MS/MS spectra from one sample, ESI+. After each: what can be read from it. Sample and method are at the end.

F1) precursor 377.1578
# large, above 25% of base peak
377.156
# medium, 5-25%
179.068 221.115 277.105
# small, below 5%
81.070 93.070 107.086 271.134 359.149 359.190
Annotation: Tentative composition C18H26NaO7+. This ion alone may not settle the call. Retention 380 s.
Assigned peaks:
  377.156: C18H26NaO7+ precursor
  277.105: C13H18NaO5+
  221.115: C11H18NaO3+
  179.068: C8H12NaO3+
  107.086: C8H11+
  93.070: C7H9+
  81.070: C6H9+

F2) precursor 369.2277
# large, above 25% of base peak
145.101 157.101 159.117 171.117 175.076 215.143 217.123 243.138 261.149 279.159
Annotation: Likely formula C20H32O6 ([M+H]+, ion C20H33O6+). Retention 358 s.
Assigned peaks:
  279.159: C16H23O4+ (C4H10O2 lost)
  175.076: C11H11O2+
  171.117: C13H15+
  159.117: C12H15+
  157.101: C12H13+

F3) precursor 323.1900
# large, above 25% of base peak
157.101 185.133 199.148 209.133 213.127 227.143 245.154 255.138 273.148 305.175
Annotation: By mass alone: 157.101 C12H13+. No confident formula. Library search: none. Retention 398 s.

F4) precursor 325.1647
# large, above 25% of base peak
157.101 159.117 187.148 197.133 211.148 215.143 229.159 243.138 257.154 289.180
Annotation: Likely formula C17H24O6 ([M+H]+, ion C17H25O6+). Retention 380 s.
Assigned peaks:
  243.138: C16H19O2+ (CH6O4 lost)
  229.159: C16H21O+ (CH4O5 lost)
  215.143: C15H19O+
  211.148: C16H19+
  197.133: C15H17+
  187.148: C14H19+
  159.117: C12H15+
  157.101: C12H13+

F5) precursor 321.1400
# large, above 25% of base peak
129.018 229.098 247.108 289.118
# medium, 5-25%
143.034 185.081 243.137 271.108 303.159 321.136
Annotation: No confident formula. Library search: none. Retention 361 s.

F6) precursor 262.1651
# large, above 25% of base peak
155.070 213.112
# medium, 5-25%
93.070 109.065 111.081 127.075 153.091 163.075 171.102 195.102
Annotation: Likely formula C12H20O5 ([M+NH4]+, ion C12H24NO5+). Some main peaks are unassigned, so the spectrum may be mixed. Retention 390 s.

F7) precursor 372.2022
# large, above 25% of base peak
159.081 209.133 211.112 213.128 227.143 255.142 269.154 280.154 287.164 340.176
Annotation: Tentative composition C18H30NO7+. This ion alone may not settle the call. Retention 380 s.
Assigned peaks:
  340.176: C17H26NO6+ (CH4O lost)
  280.154: C15H22NO4+ (C3H8O3 lost)
  227.143: C16H19O+
  213.128: C15H17O+
  211.112: C15H15O+
  209.133: C16H17+
  159.081: C11H11O+

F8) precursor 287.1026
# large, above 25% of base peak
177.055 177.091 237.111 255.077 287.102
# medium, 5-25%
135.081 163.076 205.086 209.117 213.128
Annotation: Likely formula C15H14N2O4 ([M+H]+, ion C15H15N2O4+). Retention 376 s.
Chance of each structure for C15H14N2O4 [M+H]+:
  COC(OC)c1nc(C(=O)O)cc2c1[nH]c1ccccc12 (in silico): 0.14
  something else: 0.86
Assigned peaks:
  287.102: C15H15N2O4+ precursor
  255.077: C14H11N2O3+ (CH4O lost)
  205.086: C12H13O3+ (C3H2N2O lost)
  177.091: C11H13O2+
  177.055: C10H9O3+
  163.076: C10H11O2+
  135.081: C9H11O+

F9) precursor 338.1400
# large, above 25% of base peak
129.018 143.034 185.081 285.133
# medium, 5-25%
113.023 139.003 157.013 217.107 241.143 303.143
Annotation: By mass alone: 143.034 C6H7O4+, 129.018 C5H5O4+, 113.023 C5H5O3+. No confident formula. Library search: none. Retention 364 s.

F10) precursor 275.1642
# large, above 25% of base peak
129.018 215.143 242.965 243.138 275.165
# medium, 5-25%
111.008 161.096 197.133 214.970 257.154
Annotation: The ion is C17H23O3+. Retention 370 s.
Assigned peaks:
  275.165: C17H23O3+ precursor
  257.154: C17H21O2+ (H2O lost)
  243.138: C16H19O2+ (CH4O lost)
  215.143: C15H19O+ (C2H4O2 lost)
  197.133: C15H17+ (C2H6O3 lost)
  161.096: C11H13O+
  111.008: C5H3O3+

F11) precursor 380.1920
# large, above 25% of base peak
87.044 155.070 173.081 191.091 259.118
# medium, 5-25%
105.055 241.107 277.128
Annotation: Likely CC(O)CC(=O)OC(C)CC(=O)OC(C)CC(=O)OC(C)CC(=O)O (C16H26O9, [M+NH4]+). Retention 371 s.
Chance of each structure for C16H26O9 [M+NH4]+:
  CC(O)CC(=O)OC(C)CC(=O)OC(C)CC(=O)OC(C)CC(=O)O: 0.71
  something else: 0.29
Assigned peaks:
  277.128: C12H21O7+
  259.118: C12H19O6+
  191.091: C8H15O5+
  173.081: C8H13O4+
  155.070: C8H11O3+
  105.055: C4H9O3+
  87.044: C4H7O2+

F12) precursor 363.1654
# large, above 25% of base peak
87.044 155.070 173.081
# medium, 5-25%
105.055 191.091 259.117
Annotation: Tentatively CC(O)CC(=O)OC(C)CC(=O)OC(C)CC(=O)OC(C)CC(=O)O (C16H26O9, [M+H]+). Retention 372 s.
Chance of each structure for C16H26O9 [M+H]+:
  CC(O)CC(=O)OC(C)CC(=O)OC(C)CC(=O)OC(C)CC(=O)O: 0.63
  something else: 0.37
Assigned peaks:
  191.091: C8H15O5+
  173.081: C8H13O4+
  155.070: C8H11O3+
  105.055: C4H9O3+
  87.044: C4H7O2+

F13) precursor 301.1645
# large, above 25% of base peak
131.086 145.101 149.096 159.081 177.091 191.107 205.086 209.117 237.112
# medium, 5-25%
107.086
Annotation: Likely formula C15H24O6 ([M+H]+, ion C15H25O6+). Retention 397 s.
Assigned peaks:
  237.112: C13H17O4+ (C2H8O2 lost)
  209.117: C12H17O3+ (C3H8O3 lost)
  205.086: C12H13O3+ (C3H12O3 lost)
  191.107: C12H15O2+
  159.081: C11H11O+
  149.096: C10H13O+
  107.086: C8H11+

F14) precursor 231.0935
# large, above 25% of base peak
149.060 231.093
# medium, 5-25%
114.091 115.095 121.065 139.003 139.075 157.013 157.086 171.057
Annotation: Tentative composition C14H16OP+. This scan alone may not settle the call. Retention 401 s.

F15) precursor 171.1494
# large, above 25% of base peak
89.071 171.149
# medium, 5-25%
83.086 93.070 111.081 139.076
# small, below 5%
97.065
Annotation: Likely formula C9H18N2O ([M+H]+, ion C9H19N2O+). Retention 390 s.
Chance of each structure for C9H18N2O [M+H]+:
  3-Cyclohexyl-1,1-dimethylurea, CN(C)C(=O)NC1CCCCC1: 0.14
  1-Cyclohexyl-3-ethylurea, CCNC(=O)NC1CCCCC1: 0.05
  something else: 0.81
Assigned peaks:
  171.149: C9H19N2O+ precursor
  111.081: C7H11O+ (C2H8N2 lost)
  97.065: C6H9O+ (C3H10N2 lost)
  93.070: C7H9+ (C2H10N2O lost)
  89.071: C3H9N2O+ (C6H10 lost)
  83.086: C6H11+ (C3H8N2O lost)

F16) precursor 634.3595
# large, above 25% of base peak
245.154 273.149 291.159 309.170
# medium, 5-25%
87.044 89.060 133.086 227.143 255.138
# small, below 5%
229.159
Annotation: Tentative composition C34H52NO10+. Retention 387 s.
Assigned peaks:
  309.170: C17H25O5+
  291.159: C17H23O4+
  273.149: C17H21O3+
  255.138: C17H19O2+
  245.154: C16H21O2+
  229.159: C16H21O+
  227.143: C16H19O+
  87.044: C4H7O2+

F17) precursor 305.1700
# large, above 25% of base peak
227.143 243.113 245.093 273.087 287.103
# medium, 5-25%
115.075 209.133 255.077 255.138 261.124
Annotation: By mass alone: 115.075 C6H11O2+. No confident formula. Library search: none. Retention 364 s.

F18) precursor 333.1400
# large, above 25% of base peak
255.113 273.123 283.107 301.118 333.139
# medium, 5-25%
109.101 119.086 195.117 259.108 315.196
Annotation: By mass alone: 119.086 C9H11+, 109.101 C8H13+. No confident formula. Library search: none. Retention 368 s.

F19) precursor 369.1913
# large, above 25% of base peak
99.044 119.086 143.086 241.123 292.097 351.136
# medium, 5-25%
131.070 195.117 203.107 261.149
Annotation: Tentative composition C19H29O7+. This ion alone may not settle the call. Retention 369 s.
Assigned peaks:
  261.149: C16H21O3+
  241.123: C16H17O2+
  203.107: C13H15O2+
  195.117: C15H15+
  143.086: C11H11+
  131.070: C6H11O3+
  119.086: C9H11+
  99.044: C5H7O2+

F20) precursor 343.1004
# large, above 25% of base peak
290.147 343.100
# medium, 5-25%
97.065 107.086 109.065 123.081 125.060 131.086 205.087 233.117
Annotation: Likely formula C13H20O9 ([M+Na]+, ion C13H20NaO9+). This ion alone may not settle the call. Retention 371 s.
Assigned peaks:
  343.100: C13H20NaO9+ precursor
  205.087: C12H13O3+
  125.060: C7H9O2+
  123.081: C8H11O+
  109.065: C7H9O+
  107.086: C8H11+
  97.065: C6H9O+

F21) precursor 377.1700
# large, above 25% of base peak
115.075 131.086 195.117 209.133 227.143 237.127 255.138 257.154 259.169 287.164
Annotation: Probably not a sample metabolite as such: calcium adduct ion, CaC13H32NO7Na+. Retention 370 s.

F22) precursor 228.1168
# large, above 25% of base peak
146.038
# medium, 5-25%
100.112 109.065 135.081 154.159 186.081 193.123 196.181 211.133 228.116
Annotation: By mass alone: 135.081 C9H11O+, 109.065 C7H9O+, 100.112 C6H14N+. Candidate ion formulas, none certain: C10H18N3OS+ (55% of fragment height). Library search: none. Retention 384 s.

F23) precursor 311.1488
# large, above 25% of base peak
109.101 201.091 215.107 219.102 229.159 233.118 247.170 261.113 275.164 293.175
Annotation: Likely formula C16H22O6 ([M+H]+, ion C16H23O6+). Retention 383 s.
Assigned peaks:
  261.113: C15H17O4+ (CH6O2 lost)
  233.118: C14H17O3+ (C2H6O3 lost)
  219.102: C13H15O3+ (C3H8O3 lost)
  215.107: C14H15O2+ (C2H8O4 lost)
  201.091: C13H13O2+
  109.101: C8H13+

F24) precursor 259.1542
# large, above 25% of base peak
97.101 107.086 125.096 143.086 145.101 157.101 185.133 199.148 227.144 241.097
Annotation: Tentative composition C13H23O5+. This scan alone may not settle the call. Retention 385 s.
Assigned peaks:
  157.101: C12H13+
  143.086: C11H11+
  125.096: C8H13O+
  107.086: C8H11+
  97.101: C7H13+

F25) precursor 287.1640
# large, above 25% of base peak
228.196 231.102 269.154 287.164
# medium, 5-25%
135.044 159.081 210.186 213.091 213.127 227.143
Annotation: Likely formula C18H22O3 ([M+H]+, ion C18H23O3+). Retention 355 s.
Assigned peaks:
  287.164: C18H23O3+ precursor
  269.154: C18H21O2+ (H2O lost)
  231.102: C14H15O3+ (C4H8 lost)
  227.143: C16H19O+ (C2H4O2 lost)
  213.127: C15H17O+ (C3H6O2 lost)
  213.091: C14H13O2+ (C4H10O lost)
  159.081: C11H11O+
  135.044: C8H7O2+

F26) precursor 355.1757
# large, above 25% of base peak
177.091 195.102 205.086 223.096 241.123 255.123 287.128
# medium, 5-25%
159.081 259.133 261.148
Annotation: Tentative composition C18H27O7+. Retention 379 s.
Assigned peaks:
  287.128: C17H19O4+ (CH8O3 lost)
  261.148: C16H21O3+ (C2H6O4 lost)
  259.133: C16H19O3+ (C2H8O4 lost)
  255.123: C13H19O5+
  241.123: C16H17O2+
  223.096: C12H15O4+
  205.086: C12H13O3+
  195.102: C11H15O3+
  177.091: C11H13O2+
  159.081: C11H11O+

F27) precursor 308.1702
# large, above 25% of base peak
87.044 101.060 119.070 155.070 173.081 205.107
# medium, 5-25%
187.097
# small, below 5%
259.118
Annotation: Tentatively COC(=O)CC(C)OC(=O)CC(C)OC(=O)CC(C)O (C13H22O7, [M+NH4]+). Class: Carboxylic acids and derivatives. Retention 372 s.
Chance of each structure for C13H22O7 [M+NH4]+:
  COC(=O)CC(C)OC(=O)CC(C)OC(=O)CC(C)O: 0.51
  something else: 0.49
Assigned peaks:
  259.118: C12H19O6+ (CH7NO lost)
  205.107: C9H17O5+
  187.097: C9H15O4+
  173.081: C8H13O4+
  155.070: C8H11O3+
  119.070: C5H11O3+
  101.060: C5H9O2+
  87.044: C4H7O2+

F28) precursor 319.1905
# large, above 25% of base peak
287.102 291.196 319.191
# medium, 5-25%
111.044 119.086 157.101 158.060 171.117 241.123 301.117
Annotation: Tentative composition C19H27O4+. Retention 355 s.
Assigned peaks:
  319.191: C19H27O4+ precursor
  291.196: C18H27O3+ (CO lost)
  241.123: C16H17O2+ (C3H10O2 lost)
  171.117: C13H15+
  157.101: C12H13+
  119.086: C9H11+
  111.044: C6H7O2+

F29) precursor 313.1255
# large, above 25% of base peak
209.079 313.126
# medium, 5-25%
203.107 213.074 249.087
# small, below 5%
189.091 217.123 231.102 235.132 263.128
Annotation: Likely formula C13H22O7 ([M+Na]+, ion C13H22NaO7+). This scan alone may not settle the call. Retention 372 s.
Assigned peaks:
  313.126: C13H22NaO7+ precursor
  213.074: C8H14NaO5+
  209.079: C9H14NaO4+
  189.091: C12H13O2+

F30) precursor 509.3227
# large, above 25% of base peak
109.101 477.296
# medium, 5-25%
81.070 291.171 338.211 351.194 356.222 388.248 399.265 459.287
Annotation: Tentative composition C27H45N2O7+. Retention 361 s.
Assigned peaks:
  477.296: C26H41N2O6+ (CH4O lost)
  459.287: C26H39N2O5+ (CH6O2 lost)
  399.265: C24H35N2O3+
  388.248: C23H34NO4+
  291.171: C16H23N2O3+
  109.101: C8H13+
  81.070: C6H9+

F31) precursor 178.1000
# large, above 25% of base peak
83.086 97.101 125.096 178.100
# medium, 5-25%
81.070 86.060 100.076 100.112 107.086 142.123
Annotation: Tentatively 8-chlorooctanamide, NC(=O)CCCCCCCCl (C8H16ClNO, [M+H]+). Retention 396 s.
Chance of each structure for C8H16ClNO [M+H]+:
  8-chlorooctanamide, NC(=O)CCCCCCCCl: 0.64
  something else: 0.36
Assigned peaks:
  178.100: C8H17ClNO+ precursor
  142.123: C8H16NO+ (HCl lost)
  100.112: C6H14N+ (C2H3ClO lost)
  100.076: C5H10NO+ (C3H7Cl lost)
  97.101: C7H13+ (CH4ClNO lost)
  86.060: C4H8NO+ (C4H9Cl lost)
  83.086: C6H11+ (C2H6ClNO lost)
  81.070: C6H9+ (C2H8ClNO lost)

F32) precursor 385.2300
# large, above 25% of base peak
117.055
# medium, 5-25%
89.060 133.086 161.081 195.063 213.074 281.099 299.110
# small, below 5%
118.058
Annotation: By mass alone: 161.081 C7H13O4+, 133.086 C6H13O3+, 117.055 C5H9O3+, 89.060 C4H9O2+. No confident formula. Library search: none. Retention 372 s.

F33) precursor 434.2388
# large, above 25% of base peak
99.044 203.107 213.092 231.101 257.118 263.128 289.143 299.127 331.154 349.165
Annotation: Tentative composition C20H36NO9+. Retention 374 s.
Assigned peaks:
  349.165: C19H25O6+ (CH11NO3 lost)
  331.154: C19H23O5+
  289.143: C17H21O4+
  231.101: C14H15O3+
  203.107: C13H15O2+
  99.044: C5H7O2+

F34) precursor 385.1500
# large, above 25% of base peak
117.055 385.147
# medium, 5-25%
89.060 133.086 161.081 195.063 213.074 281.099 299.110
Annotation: By mass alone: 161.081 C7H13O4+, 133.086 C6H13O3+, 117.055 C5H9O3+, 89.060 C4H9O2+. No confident formula. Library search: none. Retention 371 s.

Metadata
Source given for the study: environmental samples
Instrument: Q Exactive
Sample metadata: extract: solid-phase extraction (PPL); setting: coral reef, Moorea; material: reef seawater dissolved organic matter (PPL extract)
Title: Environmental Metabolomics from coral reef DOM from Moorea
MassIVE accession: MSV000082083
